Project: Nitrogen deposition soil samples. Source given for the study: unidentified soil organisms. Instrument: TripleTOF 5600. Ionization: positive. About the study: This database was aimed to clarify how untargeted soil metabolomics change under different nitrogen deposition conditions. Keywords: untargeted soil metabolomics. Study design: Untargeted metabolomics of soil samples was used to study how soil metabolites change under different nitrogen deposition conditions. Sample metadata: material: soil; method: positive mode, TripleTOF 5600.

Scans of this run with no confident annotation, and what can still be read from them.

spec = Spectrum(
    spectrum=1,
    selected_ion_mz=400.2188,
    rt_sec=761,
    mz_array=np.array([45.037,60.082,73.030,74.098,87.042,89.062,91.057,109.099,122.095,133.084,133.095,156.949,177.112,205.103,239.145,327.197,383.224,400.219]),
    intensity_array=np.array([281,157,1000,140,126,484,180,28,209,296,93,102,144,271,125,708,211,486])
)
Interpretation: Ion formula probably C16H34NO10+. The call may need more than this one scan. Some main peaks are unassigned, so the spectrum may be mixed.

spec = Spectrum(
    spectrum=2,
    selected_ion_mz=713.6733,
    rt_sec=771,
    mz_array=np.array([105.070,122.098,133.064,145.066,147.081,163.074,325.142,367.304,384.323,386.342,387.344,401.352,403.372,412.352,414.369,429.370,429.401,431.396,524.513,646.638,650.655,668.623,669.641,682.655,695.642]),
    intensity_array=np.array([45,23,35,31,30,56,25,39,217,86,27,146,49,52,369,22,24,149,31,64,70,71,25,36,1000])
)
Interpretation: Formula candidates: C43H89N2O5+ (score 0.12, explains 92%).

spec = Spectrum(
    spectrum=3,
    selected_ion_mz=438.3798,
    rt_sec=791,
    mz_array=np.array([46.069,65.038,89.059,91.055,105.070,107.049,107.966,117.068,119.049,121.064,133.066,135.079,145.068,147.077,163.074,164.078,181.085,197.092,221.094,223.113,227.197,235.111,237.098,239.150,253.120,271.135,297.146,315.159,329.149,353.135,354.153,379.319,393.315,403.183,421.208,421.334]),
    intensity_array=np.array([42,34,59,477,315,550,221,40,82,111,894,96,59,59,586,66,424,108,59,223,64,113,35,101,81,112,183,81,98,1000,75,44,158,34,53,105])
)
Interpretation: By mass alone: 91.055 C7H7+, 89.059 C4H9O2+. Often a marker: 91.055 (benzyl or tropylium); isomers are possible.

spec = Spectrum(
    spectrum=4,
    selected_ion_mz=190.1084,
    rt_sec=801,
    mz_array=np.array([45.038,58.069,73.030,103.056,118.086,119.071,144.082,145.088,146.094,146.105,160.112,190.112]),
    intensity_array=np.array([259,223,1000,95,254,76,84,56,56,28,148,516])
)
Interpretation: By mass alone: 118.086 C5H12NO2+, 73.030 C3H5O2+. Formula candidates: C8H16NO4+ (score 0.34, explains 46%).

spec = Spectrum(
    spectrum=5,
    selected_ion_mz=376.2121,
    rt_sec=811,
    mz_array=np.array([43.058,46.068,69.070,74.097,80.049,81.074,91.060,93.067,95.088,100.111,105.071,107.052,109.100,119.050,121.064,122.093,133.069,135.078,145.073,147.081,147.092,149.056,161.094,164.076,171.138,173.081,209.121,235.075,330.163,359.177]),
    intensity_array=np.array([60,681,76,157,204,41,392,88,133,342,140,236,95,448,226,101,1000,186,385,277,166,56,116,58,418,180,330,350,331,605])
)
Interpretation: By mass alone: 100.111 C6H14N+, 74.097 C4H12N+, 69.070 C5H9+.

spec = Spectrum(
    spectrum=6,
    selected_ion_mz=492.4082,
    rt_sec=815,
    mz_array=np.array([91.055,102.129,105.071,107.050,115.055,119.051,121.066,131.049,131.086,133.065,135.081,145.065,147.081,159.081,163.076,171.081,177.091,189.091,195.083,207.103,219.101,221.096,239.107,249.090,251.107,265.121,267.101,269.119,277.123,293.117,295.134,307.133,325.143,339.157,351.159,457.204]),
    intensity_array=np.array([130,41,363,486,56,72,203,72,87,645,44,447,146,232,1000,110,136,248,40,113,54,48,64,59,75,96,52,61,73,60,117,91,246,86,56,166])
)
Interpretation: By mass alone: 131.086 C10H11+. Formula candidates: C30H54NO4+ (score 0.27, explains 80%).

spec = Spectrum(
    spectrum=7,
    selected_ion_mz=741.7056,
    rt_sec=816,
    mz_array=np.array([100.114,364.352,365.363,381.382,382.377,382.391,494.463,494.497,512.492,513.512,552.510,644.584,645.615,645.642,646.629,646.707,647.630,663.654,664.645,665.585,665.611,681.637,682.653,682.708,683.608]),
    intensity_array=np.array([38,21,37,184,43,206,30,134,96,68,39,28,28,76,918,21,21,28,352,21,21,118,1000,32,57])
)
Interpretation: Formula candidates: C45H93N2O5+ (score 0.16, explains 86%).

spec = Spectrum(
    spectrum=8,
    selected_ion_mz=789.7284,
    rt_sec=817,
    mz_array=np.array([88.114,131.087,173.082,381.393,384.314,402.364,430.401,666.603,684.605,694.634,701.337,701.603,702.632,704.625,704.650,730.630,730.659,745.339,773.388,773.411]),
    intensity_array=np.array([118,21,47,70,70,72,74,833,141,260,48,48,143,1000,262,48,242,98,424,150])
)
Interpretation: Neutral losses: C3H9N to 730.659. By mass alone: 88.114 C5H14N+.

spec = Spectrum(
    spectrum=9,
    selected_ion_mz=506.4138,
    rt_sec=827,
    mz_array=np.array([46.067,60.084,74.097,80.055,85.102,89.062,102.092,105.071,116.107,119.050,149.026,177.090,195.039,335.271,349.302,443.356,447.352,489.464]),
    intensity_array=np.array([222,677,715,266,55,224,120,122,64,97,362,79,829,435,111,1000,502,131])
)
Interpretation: By mass alone: 105.071 C8H9+, 85.102 C6H13+, 74.097 C4H12N+, 46.067 C2H8N+.

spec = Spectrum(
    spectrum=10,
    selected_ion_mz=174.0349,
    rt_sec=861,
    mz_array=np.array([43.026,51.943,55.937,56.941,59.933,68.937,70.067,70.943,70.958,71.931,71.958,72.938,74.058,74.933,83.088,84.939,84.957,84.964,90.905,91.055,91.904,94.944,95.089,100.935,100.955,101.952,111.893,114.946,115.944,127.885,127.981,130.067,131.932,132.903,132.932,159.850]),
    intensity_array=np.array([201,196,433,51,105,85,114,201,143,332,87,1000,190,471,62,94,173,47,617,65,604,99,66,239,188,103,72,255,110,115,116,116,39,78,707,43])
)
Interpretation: By mass alone: 70.067 C4H8N+.
